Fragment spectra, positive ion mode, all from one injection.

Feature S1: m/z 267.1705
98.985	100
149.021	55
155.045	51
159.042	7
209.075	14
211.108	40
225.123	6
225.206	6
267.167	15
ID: Likely Tributyl phosphate, CCCCOP(=O)(OCCCC)OCCCC (C12H27O4P, [M+H]+). Likely class: Organic phosphoric acids and derivatives. (p = 0.74). Retention 1.2 min.
Fragment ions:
  225.123 C9H22O4P+ (loss of C3H6)
  211.108 C8H20O4P+ (loss of C4H8)
  98.985 H4O4P+
Structure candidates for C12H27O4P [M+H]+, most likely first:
  Tributyl phosphate, CCCCOP(=O)(OCCCC)OCCCC (0.74)
  Triisobutyl phosphate, CC(C)COP(=O)(OCC(C)C)OCC(C)C (0.04)
  none of these (0.22)

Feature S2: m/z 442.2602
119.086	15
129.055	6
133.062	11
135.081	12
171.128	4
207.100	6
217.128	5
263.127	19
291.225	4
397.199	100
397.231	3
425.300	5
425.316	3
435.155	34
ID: Fragments with one fitting formula: 135.081 C9H11O+, 119.086 C9H11+. Retention 1.2 min.

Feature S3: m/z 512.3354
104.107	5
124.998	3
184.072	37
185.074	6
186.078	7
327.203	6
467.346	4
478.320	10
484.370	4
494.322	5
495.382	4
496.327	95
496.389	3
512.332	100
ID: Best ion formula, uncertain: C24H51NO8P+. Retention 1.2 min.

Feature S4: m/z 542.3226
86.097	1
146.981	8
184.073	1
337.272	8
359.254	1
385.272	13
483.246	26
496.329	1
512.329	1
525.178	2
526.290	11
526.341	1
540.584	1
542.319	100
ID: Tentatively the lipid LPC 18:2 (C26H50NO7P, [M+Na]+). (p = 0.61). Retention 1.2 min.
Fragment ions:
  542.319 precursor
  526.290 C25H46NNaO7P+ (loss of CH4)
  483.246 C23H41NaO7P+ (loss of C3H9N)
  359.254 C21H36NaO3+
  146.981 C2H5NaO4P+

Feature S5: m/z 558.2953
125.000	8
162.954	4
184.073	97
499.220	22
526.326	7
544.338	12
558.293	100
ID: Tentatively the lipid LPC 18:2 (C26H50NO7P, [M+K]+). (p = 0.59). Retention 1.2 min.
Fragment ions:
  558.293 precursor
  499.220 C23H41KO7P+ (loss of C3H9N)

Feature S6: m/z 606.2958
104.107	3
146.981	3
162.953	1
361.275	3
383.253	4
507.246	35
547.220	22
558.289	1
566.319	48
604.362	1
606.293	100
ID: Ion formula C30H50KNO7P+; adduct and structure open. Likely class: Glycerophospholipids. Another ion of the same compound would help confirm this. (p = 0.96). Retention 1.2 min.
Fragment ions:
  606.293 precursor
  547.220 C27H41KO7P+ (loss of C3H9N)
  507.246 C29H41KO3P+ (loss of CH9NO4)
  361.275 C23H37O3+
  104.107 C5H14NO+

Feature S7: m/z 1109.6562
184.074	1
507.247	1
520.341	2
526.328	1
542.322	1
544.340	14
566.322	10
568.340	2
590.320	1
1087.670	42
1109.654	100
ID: Ion formula C56H100N2NaO14P2+; adduct and structure open. Another ion of the same compound would help confirm this. Retention 1.2 min.

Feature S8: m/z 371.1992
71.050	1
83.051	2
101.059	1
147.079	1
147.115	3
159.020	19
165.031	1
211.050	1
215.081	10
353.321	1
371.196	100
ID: Reads as metal adduct ion. (p = 0.51). Retention 1.3 min.

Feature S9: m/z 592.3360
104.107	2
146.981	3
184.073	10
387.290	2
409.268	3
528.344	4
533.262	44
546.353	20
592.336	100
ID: Tentatively the lipid LPC 22:5 (C30H52NO7P, [M+Na]+). (p = 0.62). Retention 1.5 min.
Fragment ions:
  592.336 precursor
  533.262 C27H43NaO7P+ (loss of C3H9N)
  387.290 C25H39O3+
  146.981 C2H5NaO4P+
  104.107 C5H14NO+

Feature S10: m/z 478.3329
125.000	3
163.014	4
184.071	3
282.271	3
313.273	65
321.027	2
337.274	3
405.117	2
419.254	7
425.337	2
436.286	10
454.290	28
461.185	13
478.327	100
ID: Best ion formula, uncertain: C24H49NO6P+. Another ion of the same compound would help confirm this. (p = 0.57). Retention 1.6 min.
Fragment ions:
  478.327 precursor
  419.254 C21H40O6P+ (loss of C3H9N)
  337.274 C21H37O3+
  313.273 C19H37O3+
  125.000 C2H6O4P+

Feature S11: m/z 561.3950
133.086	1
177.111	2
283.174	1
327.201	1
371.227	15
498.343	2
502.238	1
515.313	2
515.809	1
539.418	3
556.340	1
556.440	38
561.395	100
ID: Best ion formula, uncertain: C28H58NaO9+. Retention 1.6 min.

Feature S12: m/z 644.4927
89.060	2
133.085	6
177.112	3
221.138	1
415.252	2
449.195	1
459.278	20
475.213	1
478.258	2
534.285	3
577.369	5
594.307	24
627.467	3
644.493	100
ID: C32H70NO11+; most likely C32H66O11 as [M+NH4]+. No structure assigned. (p = 0.93). Retention 1.6 min.
Fragment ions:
  644.493 precursor
  627.467 C32H67O11+ (loss of NH3)
  459.278 C20H43O11+
  415.252 C18H39O10+
  221.138 C10H21O5+
  177.112 C8H17O4+
  133.085 C6H13O3+
  89.060 C4H9O2+
Structure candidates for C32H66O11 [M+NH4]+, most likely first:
  CCCCCCCCCCCCOCCOCCOCCOCCOCCOCCOCCOCCOCCOCCO (0.27)
  CCCCCCCCCCC(C)OCCOCCOCCOCCOCCOCCOCCOCCOCCOCCO (in silico) (0.04)
  none of these (0.69)

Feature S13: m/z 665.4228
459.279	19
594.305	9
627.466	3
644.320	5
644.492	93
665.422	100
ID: Ion formula C32H66KO11+; adduct and structure open. Another ion of the same compound would help confirm this. Retention 1.6 min.

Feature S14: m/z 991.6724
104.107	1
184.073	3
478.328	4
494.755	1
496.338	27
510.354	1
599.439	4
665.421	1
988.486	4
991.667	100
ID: Best ion formula, uncertain: C48H101N2O14P2+. Likely class: Glycerophospholipids. (p = 0.82). Retention 1.6 min.
Fragment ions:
  991.667 precursor
  496.338 C24H51NO7P+
  184.073 C5H15NO4P+

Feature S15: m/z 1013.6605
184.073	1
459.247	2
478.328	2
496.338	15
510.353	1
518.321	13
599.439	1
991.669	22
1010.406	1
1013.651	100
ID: Best ion formula, uncertain: C48H100N2NaO14P2+. (p = 0.75). Retention 1.6 min.

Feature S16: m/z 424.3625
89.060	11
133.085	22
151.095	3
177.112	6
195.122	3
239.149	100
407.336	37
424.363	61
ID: [M+NH4]+ of C22H46O6; probably Laureth-5, CCCCCCCCCCCCOCCOCCOCCOCCOCCO or a near isomer. Likely class: Organooxygen compounds. (p = 0.78). Retention 1.7 min.
Fragment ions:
  424.363 precursor
  407.336 C22H47O6+ (loss of NH3)
  239.149 C10H23O6+
Structure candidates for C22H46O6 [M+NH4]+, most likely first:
  Laureth-5, CCCCCCCCCCCCOCCOCCOCCOCCOCCO (0.78)
  CCCCCCCCCCC(C)OCCOCCOCCOCCOCCO (0.04)
  none of these (0.18)

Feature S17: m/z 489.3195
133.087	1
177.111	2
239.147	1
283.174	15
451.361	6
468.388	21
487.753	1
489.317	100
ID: Ion formula C24H50KO7+; adduct and structure open. Another ion of the same compound would help confirm this. Retention 1.7 min.

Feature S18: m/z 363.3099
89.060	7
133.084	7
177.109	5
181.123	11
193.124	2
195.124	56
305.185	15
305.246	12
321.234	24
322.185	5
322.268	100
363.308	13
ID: Best ion formula, uncertain: C20H43O5+. Much of the strong signal is not assigned to this ion. Retention 1.8 min.

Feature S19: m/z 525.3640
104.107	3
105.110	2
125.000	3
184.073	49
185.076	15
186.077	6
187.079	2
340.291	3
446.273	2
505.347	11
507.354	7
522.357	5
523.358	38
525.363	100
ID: Precursor loses H2O to 507.354. Fragments with one fitting formula: 104.107 C5H14NO+. Retention 1.8 min.

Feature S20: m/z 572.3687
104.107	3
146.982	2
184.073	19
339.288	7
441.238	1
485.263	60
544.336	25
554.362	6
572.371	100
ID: C30H55NO7P+; most likely C30H54NO7P as [M+H]+. No structure assigned. Likely class: Glycerophospholipids. (p = 0.86). Retention 1.8 min.
Fragment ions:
  572.371 precursor
  554.362 C30H53NO6P+ (loss of H2O)
  544.336 C28H51NO7P+ (loss of C2H4)
  485.263 C25H42O7P+ (loss of C5H13N)
  339.288 C21H39O3+
  184.073 C5H15NO4P+
  104.107 C5H14NO+

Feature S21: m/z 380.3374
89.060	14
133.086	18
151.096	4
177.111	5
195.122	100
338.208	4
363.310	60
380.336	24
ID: [M+NH4]+ of C20H42O5; probably 3,6,9,12-Tetraoxatetracosan-1-ol, CCCCCCCCCCCCOCCOCCOCCOCCO or a near isomer. Likely class: Organooxygen compounds. (p = 0.79). Retention 1.8 min.
Fragment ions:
  380.336 precursor
  363.310 C20H43O5+ (loss of NH3)
  195.122 C8H19O5+
Structure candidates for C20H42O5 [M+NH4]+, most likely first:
  3,6,9,12-Tetraoxatetracosan-1-ol, CCCCCCCCCCCCOCCOCCOCCOCCO (0.79)
  2-[2-[2-[2-(3-methylundecoxy)ethoxy]ethoxy]ethoxy]ethanol, CCCCCCCCC(C)CCOCCOCCOCCOCCO (0.04)
  none of these (0.17)

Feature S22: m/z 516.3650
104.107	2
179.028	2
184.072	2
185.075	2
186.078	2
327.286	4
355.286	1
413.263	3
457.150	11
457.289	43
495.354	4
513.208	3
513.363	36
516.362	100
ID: Precursor loses C3H9N to 457.289. Fragments with one fitting formula: 104.107 C5H14NO+. Retention 2.0 min.

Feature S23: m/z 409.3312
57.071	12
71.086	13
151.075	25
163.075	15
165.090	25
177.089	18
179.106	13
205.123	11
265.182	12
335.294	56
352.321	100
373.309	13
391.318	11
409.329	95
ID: Precursor loses 2 H2O to 373.309. Fragments with one fitting formula: 71.086 C5H11+, 57.071 C4H9+. Retention 2.0 min.

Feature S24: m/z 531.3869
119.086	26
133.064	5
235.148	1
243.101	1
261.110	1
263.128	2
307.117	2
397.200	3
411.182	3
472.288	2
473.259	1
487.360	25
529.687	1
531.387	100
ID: C27H56NaO8+; most likely C27H56O8 as [M+Na]+. No structure assigned. Another ion of the same compound would help confirm this. (p = 0.72). Retention 2.1 min.
Fragment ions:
  531.387 precursor
  133.064 C9H9O+
  119.086 C9H11+

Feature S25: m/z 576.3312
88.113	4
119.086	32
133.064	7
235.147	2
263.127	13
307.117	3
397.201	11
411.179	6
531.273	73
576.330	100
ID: Formula candidates: C35H46NO6+ (97% of fragment height); C28H51NO9P+ (97% of fragment height). Precursor loses C2H7N to 531.273. Fragments with one fitting formula: 119.086 C9H11+, 88.113 C5H14N+. Retention 2.1 min.

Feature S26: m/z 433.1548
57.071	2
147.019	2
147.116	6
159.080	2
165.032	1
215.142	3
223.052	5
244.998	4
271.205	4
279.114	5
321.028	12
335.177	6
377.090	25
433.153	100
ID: Precursor loses C4H8 to 377.090, H3PO4 to 335.177. Fragments with one fitting formula: 147.116 C11H15+, 57.071 C4H9+. Retention 2.1 min.

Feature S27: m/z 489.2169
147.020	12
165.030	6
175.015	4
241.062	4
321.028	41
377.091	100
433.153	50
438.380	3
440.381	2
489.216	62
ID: Best ion formula, uncertain: C23H39O7P2+. Another ion of the same compound would help confirm this. (p = 0.80). Retention 2.1 min.
Fragment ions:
  489.216 precursor
  433.153 C19H31O7P2+ (loss of C4H8)
  377.091 C15H23O7P2+
  321.028 C11H15O7P2+
  165.030 C5H10O4P+
  147.020 C5H8O3P+

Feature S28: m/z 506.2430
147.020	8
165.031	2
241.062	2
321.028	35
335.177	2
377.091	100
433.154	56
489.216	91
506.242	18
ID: C23H42NO7P2+; most likely C23H38O7P2 as [M+NH4]+. No structure assigned. (p = 0.81). Retention 2.2 min.
Fragment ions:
  506.242 precursor
  489.216 C23H39O7P2+ (loss of NH3)
  433.154 C19H31O7P2+ (loss of C4H11N)
  377.091 C15H23O7P2+
  321.028 C11H15O7P2+
  147.020 C5H8O3P+
Structure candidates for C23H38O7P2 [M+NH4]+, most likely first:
  CC(C)(C)c1cc(C(C)(C)C)c(OP2OCC3(CO2)COP(=O)(O)OC3)c(C(C)(C)C)c1 (in silico) (0.18)
  none of these (0.82)

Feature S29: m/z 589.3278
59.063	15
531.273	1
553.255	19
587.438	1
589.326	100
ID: Best ion formula, uncertain: C35H45N2O6+. Another ion of the same compound would help confirm this. Retention 2.2 min.

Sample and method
Organism or sample type: Mus musculus
Material: plasma
Treatment: maternal Mediterranean high-fat diet, no BPA
Time: 10 months
Dataset: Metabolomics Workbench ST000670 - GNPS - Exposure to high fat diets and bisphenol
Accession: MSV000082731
